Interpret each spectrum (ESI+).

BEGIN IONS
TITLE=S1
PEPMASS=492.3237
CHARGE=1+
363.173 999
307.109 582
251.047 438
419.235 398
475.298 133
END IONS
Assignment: Tentatively bis(2,4-ditert-butylphenyl) hydrogen phosphate, CC(C)(C)c1ccc(OP(=O)(O)Oc2ccc(C(C)(C)C)cc2C(C)(C)C)c(C(C)(C)C)c1 (C28H43O4P, [M+NH4]+). Elutes at 352 s.
Possible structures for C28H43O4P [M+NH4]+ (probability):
bis(2,4-ditert-butylphenyl) hydrogen phosphate, CC(C)(C)c1ccc(OP(=O)(O)Oc2ccc(C(C)(C)C)cc2C(C)(C)C)c(C(C)(C)C)c1: 0.64
bis(2,6-ditert-butylphenyl) hydrogen phosphate, CC(C)(C)c1cccc(C(C)(C)C)c1OP(=O)(O)Oc1c(C(C)(C)C)cccc1C(C)(C)C: 0.04
bis(3,5-ditert-butylphenyl) hydrogen phosphate, CC(C)(C)c1cc(OP(=O)(O)Oc2cc(C(C)(C)C)cc(C(C)(C)C)c2)cc(C(C)(C)C)c1: 0.03
something else: 0.29
Fragment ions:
251.047: C12H12O4P+
307.109: C16H20O4P+
363.173: C20H28O4P+
419.235: C24H36O4P+ (C4H11N lost)
475.298: C28H44O4P+ (NH3 lost)

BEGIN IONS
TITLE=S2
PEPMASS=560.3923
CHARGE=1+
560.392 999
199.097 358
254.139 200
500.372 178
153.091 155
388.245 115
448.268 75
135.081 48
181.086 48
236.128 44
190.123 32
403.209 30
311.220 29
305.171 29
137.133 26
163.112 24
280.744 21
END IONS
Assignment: Likely formula C31H55NO6 ([M+Na]+, ion C31H55NNaO6+). This ion alone may not settle the call. Elutes at 352 s.
Fragment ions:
135.081: C9H11O+
137.133: C10H17+
153.091: C9H13O2+
163.112: C11H15O+
181.086: C10H13O3+
190.123: C12H16NO+
199.097: C10H15O4+
236.128: C13H18NO3+
254.139: C13H20NO4+
305.171: C16H26NaO4+
311.220: C16H32NaO4+
388.245: C21H35NNaO4+
403.209: C21H32NaO6+
448.268: C23H39NNaO6+
500.372: C29H51NNaO4+ (C2H4O2 lost)
560.392: C31H55NNaO6+ precursor

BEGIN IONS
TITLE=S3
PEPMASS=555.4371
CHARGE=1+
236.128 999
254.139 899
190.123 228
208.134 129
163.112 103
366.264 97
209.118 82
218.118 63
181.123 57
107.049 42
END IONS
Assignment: Best ion formula, uncertain: C31H59N2O6+. Elutes at 354 s.
Fragment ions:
107.049: C7H7O+
163.112: C11H15O+
181.123: C11H17O2+
190.123: C12H16NO+
208.134: C12H18NO2+
209.118: C12H17O3+
218.118: C13H16NO2+
236.128: C13H18NO3+
254.139: C13H20NO4+
366.264: C21H36NO4+

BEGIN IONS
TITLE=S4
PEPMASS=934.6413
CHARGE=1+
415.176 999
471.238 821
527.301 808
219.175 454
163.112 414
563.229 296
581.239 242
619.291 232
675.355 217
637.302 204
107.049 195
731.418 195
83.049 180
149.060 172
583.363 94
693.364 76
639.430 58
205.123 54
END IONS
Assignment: Likely CC(C)(C)c1cc(CCC(=O)OCC(CO)(COC(=O)CCc2cc(C(C)(C)C)c(O)c(C(C)(C)C)c2)COC(=O)CCc2cc(C(C)(C)C)c(O)c(C(C)(C)C)c2)cc(C(C)(C)C)c1O (C56H84O10, [M+NH4]+). Elutes at 358 s.
Possible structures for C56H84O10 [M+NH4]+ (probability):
CC(C)(C)c1cc(CCC(=O)OCC(CO)(COC(=O)CCc2cc(C(C)(C)C)c(O)c(C(C)(C)C)c2)COC(=O)CCc2cc(C(C)(C)C)c(O)c(C(C)(C)C)c2)cc(C(C)(C)C)c1O: 0.75
something else: 0.25
Fragment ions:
83.049: C5H7O+
107.049: C7H7O+ hydroxybenzyl
149.060: C9H9O2+
163.112: C11H15O+
205.123: C13H17O2+
219.175: C15H23O+ from *Cc1cc(C(C)(C)C)c(O)c(C(C)(C)C)c1
415.176: C23H27O7+
471.238: C27H35O7+
527.301: C31H43O7+
581.239: C32H37O10+
583.363: C35H51O7+
637.302: C36H45O10+
693.364: C40H53O10+

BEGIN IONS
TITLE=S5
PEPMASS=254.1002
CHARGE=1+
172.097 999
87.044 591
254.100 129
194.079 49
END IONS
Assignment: Tentatively 2-[acetyl(2-acetyloxyethyl)amino]ethyl acetate, CC(=O)OCCN(CCOC(C)=O)C(C)=O (C10H17NO5, [M+Na]+). Class: Carboxylic acids and derivatives. Elutes at 361 s.
Possible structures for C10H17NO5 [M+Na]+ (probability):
2-[acetyl(2-acetyloxyethyl)amino]ethyl acetate, CC(=O)OCCN(CCOC(C)=O)C(C)=O: 0.65
something else: 0.35
Fragment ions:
87.044: C4H7O2+
172.097: C8H14NO3+ (C2H3NaO2 lost)
194.079: C8H13NNaO3+ (C2H4O2 lost)
254.100: C10H17NNaO5+ precursor

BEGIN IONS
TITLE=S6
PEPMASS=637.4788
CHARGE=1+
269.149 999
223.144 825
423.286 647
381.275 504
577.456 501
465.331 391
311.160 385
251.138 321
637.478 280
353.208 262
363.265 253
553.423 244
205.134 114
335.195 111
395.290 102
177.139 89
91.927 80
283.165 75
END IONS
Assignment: Likely formula C36H64N2O7 ([M+H]+, ion C36H65N2O7+). This ion alone may not settle the call. Elutes at 361 s.
Fragment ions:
177.139: C11H17N2+
205.134: C12H17N2O+
223.144: C12H19N2O2+
251.138: C13H19N2O3+
269.149: C13H21N2O4+
283.165: C14H23N2O4+
311.160: C15H23N2O5+
353.208: C18H29N2O5+
363.265: C21H35N2O3+
381.275: C21H37N2O4+
395.290: C22H39N2O4+
423.286: C23H39N2O5+
465.331: C26H45N2O5+
553.423: C31H57N2O6+ (C5H8O lost)
577.456: C34H61N2O5+ (C2H4O2 lost)
637.478: C36H65N2O7+ precursor

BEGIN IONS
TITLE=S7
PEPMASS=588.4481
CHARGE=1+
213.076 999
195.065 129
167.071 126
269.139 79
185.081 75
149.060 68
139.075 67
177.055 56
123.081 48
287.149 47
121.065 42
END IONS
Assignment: Likely formula C32H58O8 ([M+NH4]+, ion C32H62NO8+). Elutes at 363 s.
Possible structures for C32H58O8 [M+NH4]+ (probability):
tris(2-ethylhexyl) 2-acetyloxypropane-1,2,3-tricarboxylate, CCCCC(CC)COC(=O)CC(CC(=O)OCC(CC)CCCC)(OC(C)=O)C(=O)OCC(CC)CCCC: 0.27
something else: 0.73
Fragment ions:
121.065: C8H9O+
123.081: C8H11O+
139.075: C8H11O2+
149.060: C9H9O2+
167.071: C9H11O3+
177.055: C10H9O3+
185.081: C9H13O4+
195.065: C10H11O4+
213.076: C10H13O5+
269.139: C14H21O5+
287.149: C14H23O6+

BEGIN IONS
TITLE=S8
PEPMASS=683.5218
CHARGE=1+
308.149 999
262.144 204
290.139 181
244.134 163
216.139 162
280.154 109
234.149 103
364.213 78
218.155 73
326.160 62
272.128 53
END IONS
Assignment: Best ion formula, uncertain: C38H71N2O8+. Elutes at 364 s.
Fragment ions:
216.139: C14H18NO+
218.155: C14H20NO+
234.149: C14H20NO2+
244.134: C15H18NO2+
262.144: C15H20NO3+
272.128: C16H18NO3+
280.154: C15H22NO4+
290.139: C16H20NO4+
308.149: C16H22NO5+
326.160: C16H24NO6+
364.213: C20H30NO5+

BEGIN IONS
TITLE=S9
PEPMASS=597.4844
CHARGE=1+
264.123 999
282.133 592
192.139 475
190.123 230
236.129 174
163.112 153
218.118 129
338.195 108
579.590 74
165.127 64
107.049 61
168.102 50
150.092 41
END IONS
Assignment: Best ion formula, uncertain: C34H65N2O6+. This ion alone may not settle the call. Elutes at 368 s.
Fragment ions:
107.049: C7H7O+
150.092: C9H12NO+
163.112: C11H15O+
165.127: C11H17O+
168.102: C9H14NO2+
190.123: C12H16NO+
192.139: C12H18NO+
218.118: C13H16NO2+
236.129: C13H18NO3+
264.123: C14H18NO4+
282.133: C14H20NO5+

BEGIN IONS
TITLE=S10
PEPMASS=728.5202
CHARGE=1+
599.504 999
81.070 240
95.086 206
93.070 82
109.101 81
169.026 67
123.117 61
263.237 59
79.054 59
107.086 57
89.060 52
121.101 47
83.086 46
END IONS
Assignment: [M+NH4]+ of C40H71O8P; probably CCCCCC=CCC=CCCCCCCCC(=O)OCC(COP(=O)(O)OC)OC(=O)CCCCCCCC=CCC=CCCCCC or a near isomer. Class: Glycerophospholipids. Elutes at 370 s.
Possible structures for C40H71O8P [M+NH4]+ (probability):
CCCCCC=CCC=CCCCCCCCC(=O)OCC(COP(=O)(O)OC)OC(=O)CCCCCCCC=CCC=CCCCCC: 0.74
CCC=CCC=CCC=CCCCCCCCCCC(=O)OC(COC(=O)CCCCCCCC=CCCCCCC)COP(=O)(O)OC: 0.03
something else: 0.23
Fragment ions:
79.054: C6H7+
81.070: C6H9+
83.086: C6H11+
93.070: C7H9+
95.086: C7H11+
107.086: C8H11+
109.101: C8H13+
121.101: C9H13+
123.117: C9H15+
169.026: C4H10O5P+
263.237: C18H31O+
599.504: C39H67O4+

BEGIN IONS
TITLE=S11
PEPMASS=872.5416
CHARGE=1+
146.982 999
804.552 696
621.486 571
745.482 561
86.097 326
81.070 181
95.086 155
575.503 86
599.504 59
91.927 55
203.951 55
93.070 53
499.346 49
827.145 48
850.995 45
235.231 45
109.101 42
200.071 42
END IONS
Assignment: Small ions: 95.086 C7H11+, 93.070 C7H9+, 86.097 C5H12N+, 81.070 C6H9+. Possible markers: 86.097 (leucine or isoleucine immonium). No formula scored well. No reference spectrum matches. Elutes at 371 s.

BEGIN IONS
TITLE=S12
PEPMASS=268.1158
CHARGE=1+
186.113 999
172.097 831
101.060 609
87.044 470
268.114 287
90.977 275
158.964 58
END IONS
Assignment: Likely formula C11H19NO5 ([M+Na]+, ion C11H19NNaO5+). This ion alone may not settle the call. Elutes at 372 s.
Fragment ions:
87.044: C4H7O2+
101.060: C5H9O2+
172.097: C8H14NO3+ (C3H5NaO2 lost)
186.113: C9H16NO3+ (C2H3NaO2 lost)
268.114: C11H19NNaO5+ precursor

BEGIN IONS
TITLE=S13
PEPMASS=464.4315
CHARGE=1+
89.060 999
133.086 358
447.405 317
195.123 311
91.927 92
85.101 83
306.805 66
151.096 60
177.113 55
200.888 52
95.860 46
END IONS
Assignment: [M+NH4]+ of C26H54O5; a weak lead is 2-[2-[2-(2-octadecoxyethoxy)ethoxy]ethoxy]ethanol, CCCCCCCCCCCCCCCCCCOCCOCCOCCOCCO or something close to it. Class: Organooxygen compounds. Elutes at 374 s.
Possible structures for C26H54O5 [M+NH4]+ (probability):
2-[2-[2-(2-octadecoxyethoxy)ethoxy]ethoxy]ethanol, CCCCCCCCCCCCCCCCCCOCCOCCOCCOCCO: 0.68
something else: 0.32
Fragment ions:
85.101: C6H13+
151.096: C6H15O4+
195.123: C8H19O5+
447.405: C26H55O5+ (NH3 lost)

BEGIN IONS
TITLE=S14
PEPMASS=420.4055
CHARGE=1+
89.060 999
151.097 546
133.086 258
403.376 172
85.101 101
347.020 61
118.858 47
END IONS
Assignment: [M+NH4]+ of C24H50O4; a weak lead is 2-[2-(2-octadecoxyethoxy)ethoxy]ethanol, CCCCCCCCCCCCCCCCCCOCCOCCOCCO or something close to it. Class: Organooxygen compounds. Elutes at 375 s.
Possible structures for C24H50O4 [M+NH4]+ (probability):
2-[2-(2-octadecoxyethoxy)ethoxy]ethanol, CCCCCCCCCCCCCCCCCCOCCOCCOCCO: 0.65
CC(C)CCCCCCCCCCCCCCCOCCOCCOCCO (in silico): 0.03
something else: 0.32
Fragment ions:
85.101: C6H13+
151.097: C6H15O4+

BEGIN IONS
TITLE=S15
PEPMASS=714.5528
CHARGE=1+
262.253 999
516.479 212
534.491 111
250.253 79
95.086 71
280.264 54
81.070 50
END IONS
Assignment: A weak lead: HexCer 34:2;O3, C40H75NO9, [M+H]+. Elutes at 377 s.
Fragment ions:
81.070: C6H9+
95.086: C7H11+
250.253: C17H32N+
262.253: C18H32N+
280.264: C18H34NO+
516.479: C34H62NO2+
534.491: C34H64NO3+

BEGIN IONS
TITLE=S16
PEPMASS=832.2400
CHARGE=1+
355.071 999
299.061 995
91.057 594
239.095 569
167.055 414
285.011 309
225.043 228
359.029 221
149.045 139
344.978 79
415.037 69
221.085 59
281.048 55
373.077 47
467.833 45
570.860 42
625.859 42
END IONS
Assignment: Reads as siloxane background ion. Elutes at 378 s.

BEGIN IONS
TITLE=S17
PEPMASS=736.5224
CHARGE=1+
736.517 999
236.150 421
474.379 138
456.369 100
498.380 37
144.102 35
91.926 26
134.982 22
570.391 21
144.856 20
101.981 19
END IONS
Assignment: Small ions: 144.102 C7H14NO2+. Ranked ion formulas (unconfirmed): C40H76NNaO7P+, score 0.12. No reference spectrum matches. Elutes at 378 s.

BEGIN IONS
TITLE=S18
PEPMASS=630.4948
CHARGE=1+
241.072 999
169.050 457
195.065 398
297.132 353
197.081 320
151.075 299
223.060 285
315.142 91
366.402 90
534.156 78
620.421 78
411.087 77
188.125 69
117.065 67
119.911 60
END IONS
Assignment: Likely formula C35H64O8 ([M+NH4]+, ion C35H68NO8+). Elutes at 384 s.
Fragment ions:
151.075: C9H11O2+
169.050: C8H9O4+
195.065: C10H11O4+
197.081: C10H13O4+
223.060: C11H11O5+
241.072: C11H13O6+
297.132: C15H21O6+

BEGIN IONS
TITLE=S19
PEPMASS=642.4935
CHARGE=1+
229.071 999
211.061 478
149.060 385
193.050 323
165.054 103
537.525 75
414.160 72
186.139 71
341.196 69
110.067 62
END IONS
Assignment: Best ion formula, uncertain: C36H68NO8+. Elutes at 388 s.
Possible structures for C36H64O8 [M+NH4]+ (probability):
CC(C)CCCCCCCCCCOC(=O)C1CC(C(=O)O)C(C(=O)O)CC1C(=O)OCCCCCCCCCCC(C)C: 0.11
something else: 0.89
Fragment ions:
149.060: C9H9O2+
165.054: C9H9O3+
193.050: C10H9O4+
211.061: C10H11O5+
229.071: C10H13O6+
341.196: C18H29O6+

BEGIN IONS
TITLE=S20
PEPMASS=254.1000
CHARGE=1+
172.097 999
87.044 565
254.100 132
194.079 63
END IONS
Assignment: Tentatively 2-[acetyl(2-acetyloxyethyl)amino]ethyl acetate, CC(=O)OCCN(CCOC(C)=O)C(C)=O (C10H17NO5, [M+Na]+). Class: Carboxylic acids and derivatives. Elutes at 391 s.
Possible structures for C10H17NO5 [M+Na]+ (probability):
2-[acetyl(2-acetyloxyethyl)amino]ethyl acetate, CC(=O)OCCN(CCOC(C)=O)C(C)=O: 0.65
something else: 0.35
Fragment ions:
87.044: C4H7O2+
172.097: C8H14NO3+ (C2H3NaO2 lost)
194.079: C8H13NNaO3+ (C2H4O2 lost)
254.100: C10H17NNaO5+ precursor

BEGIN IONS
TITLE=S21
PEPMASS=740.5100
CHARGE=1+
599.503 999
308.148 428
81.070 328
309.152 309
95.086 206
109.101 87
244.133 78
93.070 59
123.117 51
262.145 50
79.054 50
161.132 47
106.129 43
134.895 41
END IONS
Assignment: Small ions: 123.117 C9H15+, 109.101 C8H13+, 95.086 C7H11+, 93.070 C7H9+, 81.070 C6H9+. Ranked ion formulas (unconfirmed): C44H70NO8+, score 0.50. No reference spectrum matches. Elutes at 392 s.

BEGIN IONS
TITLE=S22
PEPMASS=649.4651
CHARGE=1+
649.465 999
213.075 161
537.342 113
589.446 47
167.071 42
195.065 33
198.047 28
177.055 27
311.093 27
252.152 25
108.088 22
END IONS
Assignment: Likely formula C36H66O8 ([M+Na]+, ion C36H66NaO8+). Class: Carboxylic acids and derivatives. Elutes at 393 s.
Fragment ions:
167.071: C9H11O3+
177.055: C10H9O3+
195.065: C10H11O4+
213.075: C10H13O5+
252.152: C18H20O+•
537.342: C28H50NaO8+
649.465: C36H66NaO8+ precursor

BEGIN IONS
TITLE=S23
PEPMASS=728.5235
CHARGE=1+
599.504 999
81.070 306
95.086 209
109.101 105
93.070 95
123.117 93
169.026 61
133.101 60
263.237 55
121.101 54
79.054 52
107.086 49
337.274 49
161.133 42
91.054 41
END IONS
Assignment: [M+NH4]+ of C40H71O8P; probably CCCCCC=CCC=CCCCCCCCC(=O)OCC(COP(=O)(O)OC)OC(=O)CCCCCCCC=CCC=CCCCCC or a near isomer. Class: Glycerophospholipids. Elutes at 393 s.
Possible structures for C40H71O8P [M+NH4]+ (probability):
CCCCCC=CCC=CCCCCCCCC(=O)OCC(COP(=O)(O)OC)OC(=O)CCCCCCCC=CCC=CCCCCC: 0.74
CCC=CCC=CCC=CCCCCCCCCCC(=O)OC(COC(=O)CCCCCCCC=CCCCCCC)COP(=O)(O)OC: 0.03
something else: 0.23
Fragment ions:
79.054: C6H7+
81.070: C6H9+
91.054: C7H7+
93.070: C7H9+
95.086: C7H11+
107.086: C8H11+
109.101: C8H13+
121.101: C9H13+
123.117: C9H15+
133.101: C10H13+
161.133: C12H17+
169.026: C4H10O5P+
263.237: C18H31O+
337.274: C21H37O3+
599.504: C39H67O4+

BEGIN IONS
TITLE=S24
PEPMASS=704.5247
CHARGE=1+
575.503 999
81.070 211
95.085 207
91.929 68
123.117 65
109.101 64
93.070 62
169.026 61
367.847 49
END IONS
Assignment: [M+NH4]+ of C38H71O8P; a weak lead is CCCCCC=CCC=CCCCCCCCC(=O)OC(COC(=O)CCCCCCCCCCCCCCC)COP(=O)(O)OC or something close to it. Class: Glycerophospholipids. Elutes at 396 s.
Possible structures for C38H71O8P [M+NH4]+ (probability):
CCCCCC=CCC=CCCCCCCCC(=O)OC(COC(=O)CCCCCCCCCCCCCCC)COP(=O)(O)OC: 0.53
CCCCCC=CCC=CCCCCCCCC(=O)OCC(COP(=O)(O)OC)OC(=O)CCCCCCCCCCCCCCC (in silico): 0.04
CCCCCC=CCCCCCCCC(=O)OCC(COP(=O)(O)OC)OC(=O)CCCCCCCC=CCCCCCCCCC: 0.03
something else: 0.40
Fragment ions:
81.070: C6H9+
93.070: C7H9+
95.085: C7H11+
109.101: C8H13+
123.117: C9H15+
169.026: C4H10O5P+
575.503: C37H67O4+

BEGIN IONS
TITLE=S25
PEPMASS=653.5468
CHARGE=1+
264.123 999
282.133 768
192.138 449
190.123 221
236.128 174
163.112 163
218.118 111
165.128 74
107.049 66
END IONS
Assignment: Ranked ion formulas (unconfirmed): C38H73N2O6+, score 0.63. Assuming C38H73N2O6+: peaks explained: 282.133 C14H20NO5+, 264.123 C14H18NO4+, 236.128 C13H18NO3+, 218.118 C13H16NO2+, 192.138 C12H18NO+, 190.123 C12H16NO+, 165.128 C11H17O+, 163.112 C11H15O+, 107.049 C7H7O+. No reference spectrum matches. Elutes at 400 s.

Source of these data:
Source: Zea mays, Bacillus subtilis
Mass spectrometer: Q-Exactive
Preparation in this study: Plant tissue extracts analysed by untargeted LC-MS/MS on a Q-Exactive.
This injection: time: time point T4; material: root
Study: Corn Time Laps II
Repository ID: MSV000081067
